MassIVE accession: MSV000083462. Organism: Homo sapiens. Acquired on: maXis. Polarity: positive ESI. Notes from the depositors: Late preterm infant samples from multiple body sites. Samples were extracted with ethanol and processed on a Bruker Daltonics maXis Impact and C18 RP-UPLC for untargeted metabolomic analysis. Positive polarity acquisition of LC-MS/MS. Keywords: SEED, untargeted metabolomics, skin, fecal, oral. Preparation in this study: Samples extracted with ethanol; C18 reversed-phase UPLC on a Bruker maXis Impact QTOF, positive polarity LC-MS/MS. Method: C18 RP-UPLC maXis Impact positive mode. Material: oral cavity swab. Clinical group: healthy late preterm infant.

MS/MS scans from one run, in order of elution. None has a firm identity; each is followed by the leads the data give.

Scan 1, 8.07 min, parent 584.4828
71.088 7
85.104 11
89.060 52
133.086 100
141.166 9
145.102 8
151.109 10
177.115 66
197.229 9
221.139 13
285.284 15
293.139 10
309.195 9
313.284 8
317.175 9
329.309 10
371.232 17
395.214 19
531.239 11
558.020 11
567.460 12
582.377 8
Losses from the precursor: NH3 to 567.460. Fragments with one fitting formula: 89.060 C4H9O2+.

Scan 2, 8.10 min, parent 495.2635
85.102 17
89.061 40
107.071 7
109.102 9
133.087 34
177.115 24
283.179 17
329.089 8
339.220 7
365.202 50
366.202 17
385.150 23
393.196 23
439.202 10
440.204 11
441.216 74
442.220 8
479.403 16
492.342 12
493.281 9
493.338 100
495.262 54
Tentative composition C30H40O4P+. This scan alone may not settle the call.

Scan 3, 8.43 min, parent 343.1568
105.035 97 C7H5O+
106.038 12
163.076 100 C10H11O2+
164.080 10
341.270 4
Tentatively Di(propylene glycol) dibenzoate, CC(COCC(C)OC(=O)c1ccccc1)OC(=O)c1ccccc1 (C20H22O5, [M+H]+). Likely class: Benzene and substituted derivatives. Estimated probability 0.61.
Chance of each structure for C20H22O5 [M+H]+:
- Di(propylene glycol) dibenzoate, CC(COCC(C)OC(=O)c1ccccc1)OC(=O)c1ccccc1: 61%
- 2-(2-benzoyloxypropoxy)propyl benzoate, CC(COC(=O)c1ccccc1)OCC(C)OC(=O)c1ccccc1: 11%
- 3-(3-benzoyloxypropoxy)propyl benzoate, O=C(OCCCOCCCOC(=O)c1ccccc1)c1ccccc1: 10%
- 2-(1-benzoyloxypropan-2-yloxy)propyl benzoate, CC(COC(=O)c1ccccc1)OC(C)COC(=O)c1ccccc1: 9%
- none of these: 9%

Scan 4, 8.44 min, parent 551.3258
89.063 2
133.090 2
293.032 1
337.109 2
393.192 2
449.257 13
450.257 3 C32H33FN+
451.268 4
477.252 11 C29H34FN2O3+
478.256 3
493.261 1
495.259 6
496.261 1
519.307 2 C32H40FN2O3+
548.375 3
549.309 8
549.384 4
551.327 100 C33H44FN2O4+ (precursor)
C33H44FN2O4+; most likely C33H43FN2O4 as [M+H]+. No structure assigned. This scan alone may not settle the call. Estimated probability 0.71.
Chance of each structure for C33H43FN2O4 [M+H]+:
- Cc1nc2c(cc(C3CCC(C)(C)CC3)n2C)c(-c2cc(F)c3c(c2C)CCCO3)c1C(OC(C)(C)C)C(=O)O: 27%
- none of these: 73%

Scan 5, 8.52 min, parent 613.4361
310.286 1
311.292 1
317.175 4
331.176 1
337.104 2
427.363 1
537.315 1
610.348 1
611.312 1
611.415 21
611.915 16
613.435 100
Tentative composition C32H62NaO9+. This ion alone may not settle the call.

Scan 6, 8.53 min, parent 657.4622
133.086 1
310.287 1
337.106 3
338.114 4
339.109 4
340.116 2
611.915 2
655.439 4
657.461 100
Tentative composition C34H66NaO10+. This scan alone may not settle the call.

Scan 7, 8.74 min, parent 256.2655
69.072 3
70.067 13
83.087 12 C6H11+
84.083 31
85.085 4
95.084 3 C7H11+
97.101 5 C7H13+
98.097 6 C6H12N+
112.113 4 C7H14N+
115.967 4
140.144 6 C9H18N+
210.225 3
238.254 23 C16H32N+
239.261 4
256.265 100 C16H34NO+ (precursor)
C16H34NO+; most likely C16H33NO as [M+H]+. No structure assigned. Estimated probability 0.97.

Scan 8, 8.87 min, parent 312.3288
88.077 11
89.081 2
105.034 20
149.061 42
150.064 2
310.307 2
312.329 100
The ion is C20H42NO+. This scan alone may not settle the call.

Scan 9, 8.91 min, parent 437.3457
95.088 1
107.089 1
109.103 1
121.104 1
133.101 1 C10H13+
135.115 3 C10H15+
137.097 1 C9H13O+
137.131 1 C10H17+
149.100 2
149.140 1
173.137 1
187.147 2 C14H19+
189.164 2 C14H21+
199.150 1 C15H19+
233.190 1 C16H25O+
235.169 2 C15H23O2+
267.213 1 C20H27+
285.222 1 C20H29O+
287.238 4 C20H31O+
419.335 3 C30H43O+
423.356 1
437.345 100 C30H45O2+ (precursor)
The ion is C30H45O2+. Likely class: Prenol lipids. This scan alone may not settle the call. Estimated probability 0.95.
Chance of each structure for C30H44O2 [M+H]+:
- CC1CCC2(C)CCC3(C)C(=CC(=O)C4C5(C)C=CC(=O)C(C)(C)C5CCC43C)C2C1C (in silico): 8%
- CC1(C)CCC2(C)CCC3(C)C(=CC(=O)C4C5(C)C=CC(=O)C(C)(C)C5CCC43C)C2C1 (in silico): 6%
- none of these: 86%

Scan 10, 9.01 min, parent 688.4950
99.082 24 C6H11O+
115.076 28 C6H11O2+
117.092 100 C6H13O2+
157.105 20
157.125 27
175.134 76 C9H19O3+
186.124 21
233.175 29 C12H25O4+
313.203 20 C17H29O5+
331.210 36 C17H31O6+
371.245 24 C20H35O6+
389.253 64 C20H37O7+
447.298 82 C23H43O8+
448.300 18
505.339 75 C26H49O9+
506.341 21
563.379 64 C29H55O10+
564.385 17
621.422 38
679.466 55
686.455 53
686.963 41
Tentative composition C37H70NO10+.

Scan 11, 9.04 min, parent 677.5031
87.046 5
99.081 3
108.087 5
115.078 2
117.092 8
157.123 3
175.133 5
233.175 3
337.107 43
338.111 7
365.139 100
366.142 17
Tentative composition C37H70N2NaO7+. This scan alone may not settle the call.

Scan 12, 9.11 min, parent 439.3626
95.087 5 C7H11+
119.083 3
121.102 5 C9H13+
123.079 3 C8H11O+
123.116 3 C9H15+
135.119 6
149.094 4
149.132 3 C11H17+
161.138 3
163.114 3
163.147 3 C12H19+
165.128 3 C11H17O+
187.149 3 C14H19+
219.137 3 C14H19O2+
233.155 3 C15H21O2+
233.190 5 C16H25O+
269.229 3 C20H29+
275.202 3 C18H27O2+
287.237 3 C20H31O+
437.354 6
439.361 100
C30H47O2+; most likely C30H46O2 as [M+H]+. No structure assigned. This scan alone may not settle the call. Estimated probability 0.71.

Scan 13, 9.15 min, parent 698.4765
133.084 5
188.106 4 C12H14NO+
261.193 4
337.107 8
365.103 5
389.250 5
401.233 4 C17H38O8P+
698.477 100 C38H69NO8P+ (precursor)
Tentative composition C38H69NO8P+. This scan alone may not settle the call. Estimated probability 0.81.

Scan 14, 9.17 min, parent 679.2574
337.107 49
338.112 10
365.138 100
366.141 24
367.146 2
Ranked ion formulas (unconfirmed): C33H43O15+ 0.37.

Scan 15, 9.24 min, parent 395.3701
81.072 18 C6H9+
91.055 14 C7H7+
95.087 19 C7H11+
105.071 24 C8H9+
117.070 20 C9H9+
119.086 13 C9H11+
123.117 13 C9H15+
129.070 12 C10H9+
131.085 28 C10H11+
133.101 41 C10H13+
135.118 17 C10H15+
145.102 100 C11H13+
147.117 45 C11H15+
157.101 25 C12H13+
159.118 77 C12H15+
160.121 17
161.133 21 C12H17+
173.134 23 C13H17+
185.132 17 C14H17+
199.148 14 C15H19+
213.163 20 C16H21+
395.370 72 C29H47+ (precursor)
C29H47+; most likely C29H50O2 as [M+H-2H2O]+. No structure assigned. Likely class: Steroids and steroid derivatives. Estimated probability 0.90.

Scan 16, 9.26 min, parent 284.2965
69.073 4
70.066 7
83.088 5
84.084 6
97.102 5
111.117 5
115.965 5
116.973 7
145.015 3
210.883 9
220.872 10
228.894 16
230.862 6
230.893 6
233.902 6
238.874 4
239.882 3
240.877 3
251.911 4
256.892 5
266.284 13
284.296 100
Tentative composition C18H38NO+.

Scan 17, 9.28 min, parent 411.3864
67.056 8
79.055 5 C6H7+
81.070 11 C6H9+
97.099 5
109.103 100 C8H13+
110.106 10
147.119 6 C11H15+
159.118 17 C12H15+
395.368 8
C26H51O3+; most likely C26H50O3 as [M+H]+. No structure assigned. This scan alone may not settle the call. Estimated probability 0.86.

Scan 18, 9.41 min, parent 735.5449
79.066 10
87.045 36 C4H7O2+
99.081 30 C6H11O+
101.097 6 C6H13O+
108.087 69
115.076 45 C6H11O2+
117.092 100 C6H13O2+
118.094 8
137.107 36
157.123 50 C9H17O2+
159.138 6 C9H19O2+
166.125 6
173.116 6 C9H17O3+
175.134 88 C9H19O3+
176.136 7
231.159 8
233.176 31
291.216 7
309.229 12
337.108 8
367.271 10
425.313 9
Tentative composition C42H76N2O6P+. This scan alone may not settle the call. Estimated probability 0.83.

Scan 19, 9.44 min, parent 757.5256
99.081 1 C6H11O+
115.077 1 C6H11O2+
117.091 2 C6H13O2+
157.105 1
175.133 2 C9H19O3+
186.125 1 C11H17NNa+
215.146 1
233.176 1
313.200 1
331.209 1
371.240 1
389.255 3
447.295 3
448.297 1
505.338 3
506.341 1
563.380 3
564.382 1
621.425 2
679.465 2
737.505 1
757.527 100 C42H75N2NaO6P+ (precursor)
Tentative composition C42H75N2NaO6P+. This ion alone may not settle the call. Estimated probability 0.88.

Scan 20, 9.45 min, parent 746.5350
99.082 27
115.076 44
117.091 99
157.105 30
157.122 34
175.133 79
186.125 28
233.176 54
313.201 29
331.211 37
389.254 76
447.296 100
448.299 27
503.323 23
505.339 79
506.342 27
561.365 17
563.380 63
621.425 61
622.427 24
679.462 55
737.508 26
Fragments with one fitting formula: 99.082 C6H11O+.

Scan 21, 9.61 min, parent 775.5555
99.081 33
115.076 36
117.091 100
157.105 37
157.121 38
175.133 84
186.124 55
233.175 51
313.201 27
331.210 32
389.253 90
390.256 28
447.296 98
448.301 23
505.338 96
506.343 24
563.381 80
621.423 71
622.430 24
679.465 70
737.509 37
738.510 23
Not annotated.

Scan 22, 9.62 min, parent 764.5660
87.045 44 C4H7O2+
99.081 37 C6H11O+
108.087 74
115.077 57 C6H11O2+
117.091 100 C6H13O2+
137.108 30
157.123 59 C9H17O2+
158.127 6
159.139 9 C9H19O2+
166.130 22
175.133 95 C9H19O3+
176.136 9
195.152 7
204.155 6
233.176 43 C12H25O4+
234.178 6
291.219 11
309.225 14
337.106 10
367.271 8
425.319 9 C25H46O3P+
483.356 9
Tentative composition C44H79NO7P+. This scan alone may not settle the call. Estimated probability 0.65.
